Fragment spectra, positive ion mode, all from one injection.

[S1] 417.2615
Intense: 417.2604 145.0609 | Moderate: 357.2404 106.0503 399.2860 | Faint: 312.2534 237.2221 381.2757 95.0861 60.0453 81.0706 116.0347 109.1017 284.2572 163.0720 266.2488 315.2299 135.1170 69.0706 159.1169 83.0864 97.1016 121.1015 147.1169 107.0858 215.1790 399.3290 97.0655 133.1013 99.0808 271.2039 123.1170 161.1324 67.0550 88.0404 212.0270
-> C23H38NaO5+; most likely C23H38O5 as [M+Na]+. No structure assigned. It comes off at 5.2 min.

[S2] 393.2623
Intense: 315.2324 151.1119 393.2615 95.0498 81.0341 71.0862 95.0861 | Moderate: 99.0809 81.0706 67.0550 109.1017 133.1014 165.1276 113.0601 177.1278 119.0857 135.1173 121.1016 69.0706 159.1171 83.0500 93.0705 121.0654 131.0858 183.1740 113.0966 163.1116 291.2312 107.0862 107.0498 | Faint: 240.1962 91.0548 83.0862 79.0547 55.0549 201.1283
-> Best ion formula, uncertain: C21H38NaO5+. A better scan would help confirm this. It comes off at 5.2 min.
Annotated peaks: 393.2615 precursor | 315.2324 C21H31O2+ loss of H7NaO3 | 201.1283 C14H17O+ loss of C7H21NaO4 | 183.1740 C12H23O+ | 177.1278 C12H17O+ | 165.1276 C11H17O+ | 163.1116 C11H15O+ | 159.1171 C12H15+ | 151.1119 C10H15O+ | 135.1173 C10H15+ | 133.1014 C10H13+ | 131.0858 C10H11+ | 121.1016 C9H13+ | 121.0654 C8H9O+ | 119.0857 C9H11+ | 113.0966 C7H13O+ | 113.0601 C6H9O2+ | 109.1017 C8H13+ | 107.0862 C8H11+ | 107.0498 C7H7O+ | 99.0809 C6H11O+ | 95.0861 C7H11+ | 95.0498 C6H7O+ | 93.0705 C7H9+ | 91.0548 C7H7+ | 83.0862 C6H11+ | 83.0500 C5H7O+ | 81.0706 C6H9+ | 81.0341 C5H5O+ | 79.0547 C6H7+ | 71.0862 C5H11+ | 69.0706 C5H9+ | 67.0550 C5H7+ | 55.0549 C4H7+
Candidates for C21H38O5 [M+Na]+, with the chance of each: 1,4r-diacetoxy-2r-hydroxy-n-heptadeca-16-ene, C=CCCCCCCCCCCCC(CC(O)COC(C)=O)OC(C)=O: 0.05 | 1,2r-diacetoxy-4r-hydroxy-n-heptadeca-16-ene, C=CCCCCCCCCCCCC(O)CC(COC(C)=O)OC(C)=O: 0.03 | something else: 0.92

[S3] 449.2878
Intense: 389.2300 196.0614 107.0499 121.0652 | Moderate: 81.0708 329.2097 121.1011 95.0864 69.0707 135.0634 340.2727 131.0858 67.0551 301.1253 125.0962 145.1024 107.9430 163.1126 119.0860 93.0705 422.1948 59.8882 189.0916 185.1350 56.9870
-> Fragments with one fitting formula: 131.0858 C10H11+, 125.0962 C8H13O+, 121.1011 C9H13+, 121.0652 C8H9O+, 119.0860 C9H11+, 107.0499 C7H7O+, 93.0705 C7H9+. It comes off at 5.1 min.

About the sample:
Species: Homo sapiens
Acquired on: Q Exactive
Study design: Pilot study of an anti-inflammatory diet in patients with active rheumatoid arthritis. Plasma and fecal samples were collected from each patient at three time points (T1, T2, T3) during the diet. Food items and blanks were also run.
Clinical group: rheumatoid arthritis
Method: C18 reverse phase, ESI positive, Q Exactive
Extract: methanol-water (1:1)
Material: feces
Treatment: anti-inflammatory diet
Time: visit T1
Data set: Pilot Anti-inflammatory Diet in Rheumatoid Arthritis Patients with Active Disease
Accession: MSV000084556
